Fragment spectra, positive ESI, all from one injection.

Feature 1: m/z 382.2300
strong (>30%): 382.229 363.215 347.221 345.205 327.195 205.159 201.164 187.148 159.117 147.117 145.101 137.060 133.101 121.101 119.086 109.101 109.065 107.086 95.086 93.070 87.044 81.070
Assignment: Best ion formula, uncertain: C21H33O6+. The selected precursor is its M+1 isotope peak. Retention time: 4.3 min.

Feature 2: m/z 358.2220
strong (>30%): 323.187 305.175 [C18H25O4+] 298.217 287.164 [C18H23O3+] 187.148 [C14H19+] 161.096 [C11H13O+] 151.112 [C10H15O+] 145.101 [C11H13+] 135.117 [C10H15+] 133.101 107.049 [C7H7O+] 81.070 [C6H9+]
medium (5-30%): 201.164 [C15H21+] 185.133 [C14H17+] 179.107 [C11H15O2+] 159.117 [C12H15+] 157.101 [C12H13+] 119.086 [C9H11+] 109.101 [C8H13+] 107.086 [C8H11+] 95.086 [C7H11+] 93.070 [C7H9+]
Assignment: Best ion formula, uncertain: C18H32NO6+. A better scan would help confirm this. Retention time: 4.3 min.

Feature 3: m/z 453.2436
strong (>30%): 453.246 [precursor]
medium (5-30%): 435.237 [C22H36NaO7+] 417.226 373.235 [C21H34NaO4+] 124.039
weak (<5%): 436.214 421.220 [C21H34NaO7+] 418.202 407.238 403.209 361.235 [C20H34NaO4+] 198.112 157.122 [C9H17O2+] 137.060 [C8H9O2+] 121.101 111.080 [C7H11O+] 109.101 [C8H13+] 109.065 [C7H9O+] 95.086 [C7H11+] 93.070 [C7H9+] 81.070 [C6H9+] 67.054 [C5H7+]
Assignment: Likely formula C22H38O8 ([M+Na]+, ion C22H38NaO8+). Retention time: 4.4 min.

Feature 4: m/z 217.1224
strong (>30%): 217.122 [precursor] 198.066 159.080 [C11H11O+] 157.101 [C12H13+]
medium (5-30%): 199.148 199.112 [C14H15O+] 199.070 189.128 [C13H17O+] 175.112 [C12H15O+] 171.117 [C13H15+] 159.117 [C12H15+] 155.086 [C12H11+] 145.101 [C11H13+] 143.086 [C11H11+] 133.101 131.086 [C10H11+] 129.070 [C10H9+] 119.086 [C9H11+] 117.070 [C9H9+] 105.070 [C8H9+] 85.065 [C5H9O+] 85.028 [C4H5O2+]
Assignment: Composition C14H17O2+; not identified further. Retention time: 4.3 min.

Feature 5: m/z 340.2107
strong (>30%): 323.188 313.176 295.166 267.171 145.101 [C11H13+] 137.060 [C8H9O2+] 133.101 127.075 [C7H11O2+] 111.081 [C7H11O+] 109.065 [C7H9O+] 93.070 [C7H9+] 81.070 [C6H9+]
medium (5-30%): 305.176 303.159 168.102 [C9H14NO2+] 161.096 [C11H13O+] 159.117 [C12H15+] 119.086 [C9H11+] 107.086 [C8H11+] 107.049 [C7H7O+] 95.086 [C7H11+] 95.049 [C6H7O+]
Assignment: Best ion formula, uncertain: C18H30NO5+. A better scan would help confirm this. Retention time: 4.4 min.

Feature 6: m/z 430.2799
strong (>30%): 173.117 [C9H17O3+] 139.112 [C9H15O+] 130.050 118.086 72.081
medium (5-30%): 411.294 312.217 [C17H30NO4+] 294.214 293.211 [C18H29O3+] 258.116 257.194 211.189 201.164 [C15H21+] 187.148 [C14H19+] 160.043 155.107 [C9H15O2+] 146.027 144.066 109.101 [C8H13+] 101.060 [C5H9O2+] 100.076 99.080 [C6H11O+]
Assignment: Best ion formula, uncertain: C22H40NO7+. A better scan would help confirm this. Retention time: 4.4 min.

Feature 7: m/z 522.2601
strong (>30%): 454.222 [C26H32NO6+] 436.212 [C26H30NO5+]
medium (5-30%): 522.258 [precursor] 504.249 [C29H34N3O5+] 455.226 437.215 419.205 418.201 [C26H28NO4+] 406.212 [C24H28N3O3+] 219.149 [C13H19N2O+] 216.077 [C11H10N3O2+] 198.066 [C11H8N3O+] 188.071 [C11H10NO2+]
weak (<5%): 505.251 486.238 468.228 400.190 388.201 302.102 [C16H16NO5+] 238.107 207.113 69.045 [C3H5N2+]
Assignment: Likely formula C29H35N3O6 ([M+H]+, ion C29H36N3O6+). A better scan would help confirm this. Retention time: 4.4 min.

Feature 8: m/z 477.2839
strong (>30%): 477.284 [precursor] 459.273 [C27H39O6+] 441.263 [C27H37O5+] 423.252 [C27H35O4+] 405.242 [C27H33O3+] 323.222 [C19H31O4+] 281.153 185.092 137.060 [C8H9O2+] 137.046 113.096 [C7H13O+] 113.060 [C6H9O2+] 95.086 [C7H11+] 85.065 [C5H9O+]
medium (5-30%): 311.200 [C21H27O2+] 304.190 198.112 190.071 95.049 [C6H7O+] 81.070 [C6H9+] 67.054 [C5H7+] 58.065
Assignment: Likely formula C27H40O7 ([M+H]+, ion C27H41O7+). A better scan would help confirm this. Retention time: 4.4 min.

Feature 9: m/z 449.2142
strong (>30%): 449.212 [precursor] 431.204 [C22H32NaO7+] 137.046
medium (5-30%): 432.207 430.252 417.189 [C21H30NaO7+] 399.178 393.069 392.067 336.004 162.076 137.060 [C8H9O2+] 136.062 124.039 95.086 [C7H11+] 81.070 [C6H9+]
weak (<5%): 413.197 161.099 160.097 139.112 [C9H15O+] 109.065 [C7H9O+] 67.054 [C5H7+]
Assignment: Likely formula C22H34O8 ([M+Na]+, ion C22H34NaO8+). Retention time: 4.4 min.

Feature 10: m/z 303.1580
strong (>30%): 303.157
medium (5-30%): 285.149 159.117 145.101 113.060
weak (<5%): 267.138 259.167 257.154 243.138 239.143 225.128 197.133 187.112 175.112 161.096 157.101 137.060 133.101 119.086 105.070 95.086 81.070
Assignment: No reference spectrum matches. Formula: undetermined. Precursor loses CO2 to 259.167. Fragments with one fitting formula: 159.117 C12H15+, 157.101 C12H13+, 145.101 C11H13+, 137.060 C8H9O2+, 119.086 C9H11+, 113.060 C6H9O2+, 105.070 C8H9+, 95.086 C7H11+, 81.070 C6H9+. Retention time: 4.3 min.

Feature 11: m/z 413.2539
strong (>30%): 345.206 [C21H29O4+] 327.196 [C21H27O3+] 205.159 [C14H21O+] 201.164 [C15H21+] 187.148 [C14H19+] 159.117 [C12H15+] 157.101 [C12H13+] 147.117 [C11H15+] 145.101 [C11H13+] 133.101 121.101 119.086 [C9H11+] 117.055 [C5H9O3+] 109.101 [C8H13+] 107.086 [C8H11+] 95.086 [C7H11+] 85.081 85.028 [C4H5O2+] 81.070 [C6H9+]
medium (5-30%): 377.234 93.070 [C7H9+] 71.049 [C4H7O+]
Assignment: Likely formula C22H36O7 ([M+H]+, ion C22H37O7+). Retention time: 4.3 min.

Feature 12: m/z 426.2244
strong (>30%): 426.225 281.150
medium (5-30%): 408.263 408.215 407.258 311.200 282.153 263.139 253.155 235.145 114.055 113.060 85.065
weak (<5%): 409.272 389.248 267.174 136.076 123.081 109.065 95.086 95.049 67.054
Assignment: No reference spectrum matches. Tentative formulas, best first: C20H32N3O7+ 0.15. Fragments with one fitting formula: 114.055 C5H8NO2+, 113.060 C6H9O2+, 85.065 C5H9O+. Retention time: 4.3 min.

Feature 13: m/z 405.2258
strong (>30%): 405.227 [precursor]
medium (5-30%): 387.223 387.177 345.167 213.128 [C15H17O+] 187.148 [C14H19+] 185.133 [C14H17+] 159.117 [C12H15+] 157.101 [C12H13+] 145.101 [C11H13+] 140.143 140.071 137.060 [C8H9O2+] 133.101 119.086 [C9H11+] 118.050 109.101 [C8H13+] 107.086 [C8H11+] 97.040 95.086 [C7H11+] 85.028 [C4H5O2+] 81.070 [C6H9+]
Assignment: Likely formula C23H32O6 ([M+H]+, ion C23H33O6+). A better scan would help confirm this. Retention time: 4.4 min.

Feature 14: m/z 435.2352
strong (>30%): 435.237 [precursor]
medium (5-30%): 417.184 403.209 [C21H32NaO6+] 124.039
weak (<5%): 418.188 404.213 400.182 399.177 385.199 375.214 [C20H32NaO5+] 315.157 [C17H24NaO4+] 293.211 [C18H29O3+] 137.060 [C8H9O2+] 123.055 109.101 [C8H13+] 109.065 [C7H9O+] 107.085 95.086 [C7H11+] 93.070 [C7H9+] 83.086 81.070 [C6H9+] 67.054
Assignment: Likely formula C22H36O7 ([M+Na]+, ion C22H36NaO7+). Retention time: 4.4 min.

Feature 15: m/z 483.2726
strong (>30%): 483.271 [precursor]
weak (<5%): 465.263 [C27H38NaO5+] 343.188 [C19H28NaO4+] 329.172 [C18H26NaO4+] 328.249 161.096 [C11H13O+] 153.041 145.076 139.073 [C6H12NaO2+] 137.060 [C8H9O2+] 133.101 121.065 [C8H9O+] 109.101 [C8H13+] 109.065 [C7H9O+] 104.107 97.065 [C6H9O+] 95.086 [C7H11+] 95.049 [C6H7O+] 93.070 [C7H9+] 81.070 [C6H9+] 81.034 [C5H5O+] 67.054 [C5H7+]
Assignment: Best ion formula, uncertain: C27H40NaO6+. This ion alone may not settle the call. Retention time: 4.4 min.

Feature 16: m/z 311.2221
strong (>30%): 293.211 [C18H29O3+] 275.201 [C18H27O2+] 140.143 99.080 [C6H11O+] 81.070 [C6H9+]
medium (5-30%): 257.190 [C18H25O+] 177.128 [C12H17O+] 161.132 [C12H17+] 159.117 [C12H15+] 147.117 [C11H15+] 139.112 [C9H15O+] 137.060 [C8H9O2+] 135.117 [C10H15+] 121.101 119.086 [C9H11+] 109.065 [C7H9O+] 107.086 [C8H11+] 95.086 [C7H11+] 93.070 [C7H9+] 83.086 [C6H11+] 69.070 [C5H9+] 67.054 [C5H7+]
Assignment: Composition C18H31O4+; not identified further. Retention time: 4.4 min.

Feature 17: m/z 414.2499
strong (>30%): 361.201 [C21H29O5+] 333.170 [C19H25O5+] 319.154 [C18H23O5+] 261.146 243.136 205.159 [C14H21O+] 201.164 [C15H21+] 187.148 [C14H19+] 161.096 [C11H13O+] 159.117 [C12H15+] 157.101 [C12H13+] 147.117 [C11H15+] 145.101 [C11H13+] 121.101 119.086 [C9H11+] 109.101 [C8H13+] 107.086 [C8H11+] 95.086 [C7H11+] 95.049 [C6H7O+] 85.028 [C4H5O2+] 81.070 [C6H9+] 58.065
Assignment: Best ion formula, uncertain: C21H36NO7+. A better scan would help confirm this. Retention time: 4.3 min.

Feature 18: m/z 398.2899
strong (>30%): 398.291 [precursor] 70.065 [C4H8N+]
medium (5-30%): 284.186 [C15H26NO4+] 196.170 [C12H22NO+] 157.122 [C9H17O2+] 112.076 [C6H10NO+] 98.097 [C6H12N+]
weak (<5%): 380.284 345.205 173.117 [C9H17O3+] 139.112 [C9H15O+] 121.101 109.101 [C8H13+] 107.086 [C8H11+] 99.081 [C6H11O+] 97.101 [C7H13+] 95.086 [C7H11+] 93.070 [C7H9+] 81.070 [C6H9+] 71.086 [C5H11+] 69.070 [C5H9+] 67.054 [C5H7+]
Assignment: Best ion formula, uncertain: C22H40NO5+. Retention time: 4.3 min.

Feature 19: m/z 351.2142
strong (>30%): 351.214 [precursor]
medium (5-30%): 333.204 [C18H30NaO4+] 333.168 175.112 [C12H15O+] 161.096 [C11H13O+]
weak (<5%): 334.208 301.144 283.134 273.149 255.138 203.107 179.107 [C11H15O2+] 177.127 [C12H17O+] 157.101 [C12H13+] 143.086 [C11H11+] 137.060 [C8H9O2+] 133.101 119.086 [C9H11+] 109.065 [C7H9O+] 99.044 [C5H7O2+] 93.070 [C7H9+] 85.028 [C4H5O2+]
Assignment: Best ion formula, uncertain: C18H32NaO5+. A better scan would help confirm this. Retention time: 4.3 min.
Ranked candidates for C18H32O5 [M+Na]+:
- CCCCCC1CCCCCC(O)CC(O)C(O)C=CC(=O)O1, p=0.16
- other, p=0.84

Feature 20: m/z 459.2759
strong (>30%): 459.277 [precursor] 441.262 423.253 [C27H35O4+] 405.242 [C27H33O3+] 174.112
medium (5-30%): 424.256 327.195 [C21H27O3+] 309.184 [C21H25O2+] 286.202 173.117 [C9H17O3+] 139.112 [C9H15O+] 137.060 [C8H9O2+] 128.107 123.081 [C8H11O+] 121.065 [C8H9O+] 113.060 [C6H9O2+] 109.101 [C8H13+] 109.065 [C7H9O+] 95.086 [C7H11+] 95.049 [C6H7O+] 85.065 [C5H9O+] 81.070 [C6H9+]
Assignment: Best ion formula, uncertain: C27H39O6+. A better scan would help confirm this. Retention time: 4.4 min.

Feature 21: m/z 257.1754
strong (>30%): 239.164 [C14H23O3+] 221.154 [C14H21O2+] 211.993 203.143 [C14H19O+] 193.159 [C13H21O+] 185.133 [C14H17+] 175.148 [C13H19+] 161.133 [C12H17+] 159.117 [C12H15+] 123.117 [C9H15+] 121.028 [C7H5O2+] 120.044 119.086 [C9H11+] 95.086 [C7H11+] 85.028 [C4H5O2+] 81.070 [C6H9+] 69.070 [C5H9+] 67.054 [C5H7+]
medium (5-30%): 145.101 [C11H13+] 111.044 [C6H7O2+] 99.080 [C6H11O+] 93.070 [C7H9+]
Assignment: Likely formula C14H24O4 ([M+H]+, ion C14H25O4+). Retention time: 4.3 min.

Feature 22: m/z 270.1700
strong (>30%): 235.132 217.122 [C14H17O2+] 177.091 [C11H13O2+] 175.112 [C12H15O+] 159.080 [C11H11O+] 157.101 [C12H13+] 153.055 [C8H9O3+] 137.060 [C8H9O2+] 135.117 [C10H15+] 133.101 131.086 [C10H11+] 119.086 [C9H11+] 111.044 [C6H7O2+] 101.023 [C4H5O3+] 95.086 [C7H11+] 93.070 [C7H9+] 81.070 [C6H9+] 79.054 [C6H7+]
medium (5-30%): 253.163 193.122 [C12H17O2+] 171.117 [C13H15+] 85.028 [C4H5O2+]
Assignment: Likely formula C14H20O4 ([M+NH4]+, ion C14H24NO4+). Retention time: 4.3 min.

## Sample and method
Species: Alternaria
Acquired on: Q Exactive
Time: 3 weeks
Extract: ethyl acetate
Method: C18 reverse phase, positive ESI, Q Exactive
Material: fungal culture extract
Study: Chemical and Genetic Fungal Diversity
MassIVE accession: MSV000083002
